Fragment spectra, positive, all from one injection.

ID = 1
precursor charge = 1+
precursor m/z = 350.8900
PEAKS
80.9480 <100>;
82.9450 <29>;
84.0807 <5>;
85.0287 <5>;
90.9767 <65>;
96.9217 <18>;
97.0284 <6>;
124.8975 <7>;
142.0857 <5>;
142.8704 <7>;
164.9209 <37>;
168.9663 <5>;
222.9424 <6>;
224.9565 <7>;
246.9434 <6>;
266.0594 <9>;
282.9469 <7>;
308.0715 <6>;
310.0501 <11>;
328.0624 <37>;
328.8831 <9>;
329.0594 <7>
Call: Likely inorganic or metal-containing ion. Elutes at 37 s.

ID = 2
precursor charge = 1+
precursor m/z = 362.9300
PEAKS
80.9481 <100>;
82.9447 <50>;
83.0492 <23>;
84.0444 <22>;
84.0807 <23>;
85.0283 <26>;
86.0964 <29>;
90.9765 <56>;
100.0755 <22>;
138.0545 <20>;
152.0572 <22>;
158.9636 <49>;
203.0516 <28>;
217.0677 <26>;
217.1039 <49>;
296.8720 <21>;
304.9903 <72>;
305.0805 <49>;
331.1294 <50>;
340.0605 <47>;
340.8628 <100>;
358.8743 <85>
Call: Likely salt cluster ion: C2H9O10SNa6+. A better scan would help confirm this. Elutes at 37 s.

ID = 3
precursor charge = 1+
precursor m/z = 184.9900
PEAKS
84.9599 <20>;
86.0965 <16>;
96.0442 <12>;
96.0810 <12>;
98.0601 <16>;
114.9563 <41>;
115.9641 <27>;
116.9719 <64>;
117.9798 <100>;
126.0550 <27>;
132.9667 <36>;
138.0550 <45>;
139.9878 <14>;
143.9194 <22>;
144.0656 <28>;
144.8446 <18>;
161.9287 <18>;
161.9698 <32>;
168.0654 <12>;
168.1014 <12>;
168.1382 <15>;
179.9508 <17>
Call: Likely inorganic or metal-containing ion. A better scan would help confirm this. Elutes at 37 s.

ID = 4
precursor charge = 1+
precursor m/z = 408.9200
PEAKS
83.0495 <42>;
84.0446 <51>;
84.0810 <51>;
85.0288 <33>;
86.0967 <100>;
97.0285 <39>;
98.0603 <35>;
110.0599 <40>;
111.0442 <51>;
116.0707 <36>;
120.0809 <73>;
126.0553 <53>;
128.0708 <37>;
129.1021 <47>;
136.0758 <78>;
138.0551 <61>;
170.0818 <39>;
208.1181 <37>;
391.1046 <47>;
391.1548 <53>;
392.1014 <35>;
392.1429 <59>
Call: Likely inorganic or metal-containing ion. A better scan would help confirm this. Elutes at 37 s.

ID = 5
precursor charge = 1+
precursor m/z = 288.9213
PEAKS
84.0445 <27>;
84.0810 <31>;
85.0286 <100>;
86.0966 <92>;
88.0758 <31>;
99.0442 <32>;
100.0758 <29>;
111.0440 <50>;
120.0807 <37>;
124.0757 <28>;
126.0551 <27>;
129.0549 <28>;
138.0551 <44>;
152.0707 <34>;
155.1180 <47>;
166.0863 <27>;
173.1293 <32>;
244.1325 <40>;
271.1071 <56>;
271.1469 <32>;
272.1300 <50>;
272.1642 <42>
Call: Likely inorganic or metal-containing ion. A better scan would help confirm this. Elutes at 38 s.

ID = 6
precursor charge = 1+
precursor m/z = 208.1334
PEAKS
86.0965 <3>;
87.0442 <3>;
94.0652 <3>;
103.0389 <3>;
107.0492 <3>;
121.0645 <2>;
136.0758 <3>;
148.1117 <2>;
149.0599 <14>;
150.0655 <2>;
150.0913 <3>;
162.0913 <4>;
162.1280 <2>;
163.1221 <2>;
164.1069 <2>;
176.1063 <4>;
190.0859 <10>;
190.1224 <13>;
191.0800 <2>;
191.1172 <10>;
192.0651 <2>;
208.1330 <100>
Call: Best ion formula, uncertain: C12H18NO2+. Elutes at 38 s.
Peak formulas, by exact mass: m/z 86.0965 C5H12N+ (C7H6O2 lost) | m/z 87.0442 C4H7O2+ (C8H11N lost) | m/z 94.0652 C6H8N+ (C6H10O2 lost) | m/z 107.0492 C7H7O+ (C5H11NO lost) | m/z 121.0645 C8H9O+ (C4H9NO lost) | m/z 136.0758 C8H10NO+ (C4H8O lost) | m/z 148.1117 C10H14N+ (C2H4O2 lost) | m/z 149.0599 C9H9O2+ (C3H9N lost) | m/z 150.0913 C9H12NO+ (C3H6O lost) | m/z 162.0913 C10H12NO+ (C2H6O lost) | m/z 162.1280 C11H16N+ (CH2O2 lost) | m/z 164.1069 C10H14NO+ (C2H4O lost) | m/z 176.1063 C11H14NO+ (CH4O lost) | m/z 190.1224 C12H16NO+ (H2O lost) | m/z 208.1330 C12H18NO2+ (precursor)

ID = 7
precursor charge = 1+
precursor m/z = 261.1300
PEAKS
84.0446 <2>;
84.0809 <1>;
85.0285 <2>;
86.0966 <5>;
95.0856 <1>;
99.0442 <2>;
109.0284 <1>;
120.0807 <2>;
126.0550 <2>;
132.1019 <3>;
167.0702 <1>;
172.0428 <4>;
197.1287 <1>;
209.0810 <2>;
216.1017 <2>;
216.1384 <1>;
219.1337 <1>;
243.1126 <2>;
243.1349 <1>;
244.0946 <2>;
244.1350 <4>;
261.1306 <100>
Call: Low-mass fragments fit 95.0856 C7H11+. Elutes at 39 s.

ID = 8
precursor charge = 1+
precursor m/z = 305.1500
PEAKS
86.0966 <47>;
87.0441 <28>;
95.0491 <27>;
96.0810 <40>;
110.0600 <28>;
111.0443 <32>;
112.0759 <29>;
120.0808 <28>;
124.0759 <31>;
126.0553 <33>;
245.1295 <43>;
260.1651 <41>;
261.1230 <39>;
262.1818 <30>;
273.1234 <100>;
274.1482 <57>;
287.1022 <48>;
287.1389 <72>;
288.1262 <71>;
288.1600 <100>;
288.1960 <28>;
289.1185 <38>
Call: Neutral losses: H2O to 287.1389, CH4O to 273.1234, C2H4O2 to 245.1295. Low-mass fragments fit 126.0553 C6H8NO2+, 120.0808 C8H10N+, 112.0759 C6H10NO+, 111.0443 C6H7O2+, 96.0810 C6H10N+, 87.0441 C4H7O2+, 86.0966 C5H12N+. Often a marker: 120.0808 (phenylalanine immonium), 86.0966 (leucine or isoleucine immonium); isomers are possible. Elutes at 40 s.

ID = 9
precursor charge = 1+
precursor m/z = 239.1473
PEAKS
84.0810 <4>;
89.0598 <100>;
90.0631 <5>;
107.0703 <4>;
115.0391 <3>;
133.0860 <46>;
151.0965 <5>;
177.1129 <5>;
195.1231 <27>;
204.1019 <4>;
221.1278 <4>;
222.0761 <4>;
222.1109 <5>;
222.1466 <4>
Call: [M+H]+ of C10H22O6; probably pentaethylene glycol, OCCOCCOCCOCCOCCO or a near isomer. Class: Organooxygen compounds. Elutes at 40 s.
Peak formulas, by exact mass: m/z 89.0598 C4H9O2+ (C6H14O4 lost) | m/z 133.0860 C6H13O3+ (C4H10O3 lost) | m/z 151.0965 C6H15O4+ (C4H8O2 lost) | m/z 177.1129 C8H17O4+ (C2H6O2 lost) | m/z 195.1231 C8H19O5+ (C2H4O lost)
Structure candidates for C10H22O6 [M+H]+, most likely first: pentaethylene glycol, OCCOCCOCCOCCOCCO, p=0.43 | not listed, p=0.57

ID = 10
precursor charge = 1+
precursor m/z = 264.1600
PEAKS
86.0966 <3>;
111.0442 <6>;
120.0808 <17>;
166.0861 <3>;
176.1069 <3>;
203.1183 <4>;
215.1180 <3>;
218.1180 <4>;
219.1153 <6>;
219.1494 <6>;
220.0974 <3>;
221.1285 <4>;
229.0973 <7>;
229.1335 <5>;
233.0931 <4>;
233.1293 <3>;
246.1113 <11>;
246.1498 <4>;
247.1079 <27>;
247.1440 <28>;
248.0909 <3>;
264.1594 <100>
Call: Composition C15H22NO3+; not identified further. A better scan would help confirm this. Elutes at 40 s.

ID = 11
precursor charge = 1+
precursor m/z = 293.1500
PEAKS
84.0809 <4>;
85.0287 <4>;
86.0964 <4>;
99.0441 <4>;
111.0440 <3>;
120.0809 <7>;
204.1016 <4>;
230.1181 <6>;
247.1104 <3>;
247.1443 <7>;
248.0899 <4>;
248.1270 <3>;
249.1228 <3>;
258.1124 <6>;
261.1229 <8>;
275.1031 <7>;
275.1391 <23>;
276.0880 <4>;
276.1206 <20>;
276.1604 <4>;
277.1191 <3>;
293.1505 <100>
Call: Ion C15H21N2O4+, likely [M+H]+ of C15H20N2O4; structure open. Elutes at 41 s.
Peak formulas, by exact mass: m/z 84.0809 C5H10N+ | m/z 85.0287 C4H5O2+ | m/z 86.0964 C5H12N+ | m/z 99.0441 C5H7O2+ (C10H14N2O2 lost) | m/z 111.0440 C6H7O2+ (C9H14N2O2 lost) | m/z 120.0809 C8H10N+ (C7H11NO4 lost) | m/z 204.1016 C12H14NO2+ (C3H7NO2 lost) | m/z 230.1181 C14H16NO2+ (CH5NO2 lost) | m/z 247.1443 C14H19N2O2+ (CH2O2 lost) | m/z 248.1270 C14H18NO3+ (CH3NO lost) | m/z 249.1228 C13H17N2O3+ (C2H4O lost) | m/z 258.1124 C15H16NO3+ (H2O + NH3 lost) | m/z 261.1229 C14H17N2O3+ (CH4O lost) | m/z 275.1391 C15H19N2O3+ (H2O lost) | m/z 277.1191 C14H17N2O4+ (CH4 lost) | m/z 293.1505 C15H21N2O4+ (precursor)

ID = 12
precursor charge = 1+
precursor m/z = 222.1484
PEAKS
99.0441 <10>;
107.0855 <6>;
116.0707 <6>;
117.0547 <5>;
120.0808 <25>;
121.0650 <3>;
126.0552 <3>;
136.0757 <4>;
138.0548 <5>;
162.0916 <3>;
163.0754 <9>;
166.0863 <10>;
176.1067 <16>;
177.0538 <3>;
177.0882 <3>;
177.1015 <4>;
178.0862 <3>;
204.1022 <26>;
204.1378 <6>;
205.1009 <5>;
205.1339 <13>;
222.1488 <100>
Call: Best ion formula, uncertain: C13H20NO2+. Elutes at 41 s.
Peak formulas, by exact mass: m/z 99.0441 C5H7O2+ (C8H13N lost) | m/z 107.0855 C8H11+ (C5H9NO2 lost) | m/z 116.0707 C5H10NO2+ (C8H10 lost) | m/z 120.0808 C8H10N+ (C5H10O2 lost) | m/z 121.0650 C8H9O+ (C5H11NO lost) | m/z 126.0552 C6H8NO2+ (C7H12 lost) | m/z 136.0757 C8H10NO+ (C5H10O lost) | m/z 138.0548 C7H8NO2+ (C6H12 lost) | m/z 162.0916 C10H12NO+ (C3H8O lost) | m/z 163.0754 C10H11O2+ (C3H9N lost) | m/z 166.0863 C9H12NO2+ (C4H8 lost) | m/z 176.1067 C11H14NO+ (C2H6O lost) | m/z 178.0862 C10H12NO2+ (C3H8 lost) | m/z 204.1378 C13H18NO+ (H2O lost) | m/z 222.1488 C13H20NO2+ (precursor)

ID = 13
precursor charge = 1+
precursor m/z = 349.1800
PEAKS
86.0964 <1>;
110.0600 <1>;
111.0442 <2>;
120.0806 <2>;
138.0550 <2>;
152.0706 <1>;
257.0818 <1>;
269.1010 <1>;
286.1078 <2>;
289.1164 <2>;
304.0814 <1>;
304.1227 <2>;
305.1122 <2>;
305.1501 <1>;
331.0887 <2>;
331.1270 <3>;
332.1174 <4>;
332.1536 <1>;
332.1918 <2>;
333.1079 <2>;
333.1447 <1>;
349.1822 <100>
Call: Neutral losses: NH3 to 332.1536, C2H7N to 304.1227. Low-mass fragments fit 120.0806 C8H10N+, 86.0964 C5H12N+. Often a marker: 120.0806 (phenylalanine immonium), 86.0964 (leucine or isoleucine immonium); isomers are possible. Elutes at 42 s.

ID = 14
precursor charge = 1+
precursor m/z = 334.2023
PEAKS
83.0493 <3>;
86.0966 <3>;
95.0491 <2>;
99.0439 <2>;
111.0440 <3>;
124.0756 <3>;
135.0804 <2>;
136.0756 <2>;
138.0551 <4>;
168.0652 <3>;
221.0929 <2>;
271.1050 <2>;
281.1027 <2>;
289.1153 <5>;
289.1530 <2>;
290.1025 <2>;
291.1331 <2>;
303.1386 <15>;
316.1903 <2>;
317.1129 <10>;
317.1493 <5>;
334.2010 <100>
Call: Low-mass fragments fit 86.0966 C5H12N+. Often a marker: 86.0966 (leucine or isoleucine immonium); isomers are possible. Elutes at 42 s.

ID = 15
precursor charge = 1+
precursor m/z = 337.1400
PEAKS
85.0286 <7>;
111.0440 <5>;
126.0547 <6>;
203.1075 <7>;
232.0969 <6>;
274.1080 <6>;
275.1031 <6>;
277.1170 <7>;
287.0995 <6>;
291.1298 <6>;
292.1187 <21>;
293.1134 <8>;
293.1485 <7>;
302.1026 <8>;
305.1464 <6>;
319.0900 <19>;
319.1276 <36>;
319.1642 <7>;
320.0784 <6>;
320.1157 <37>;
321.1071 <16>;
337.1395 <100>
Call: Neutral losses: H2O + NH3 to 302.1026, CH3NO to 292.1187. Low-mass fragments fit 85.0286 C4H5O2+. Elutes at 44 s.

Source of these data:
Source given for the study: environmental samples
Mass spectrometer: Q Exactive
Preparation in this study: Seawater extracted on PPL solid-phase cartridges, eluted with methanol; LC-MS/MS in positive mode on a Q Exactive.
Run details: extract: PPL solid-phase extraction; method: positive mode; material: seawater dissolved organic matter
Data set: Marine DOM Hawaii K-Bay Survey
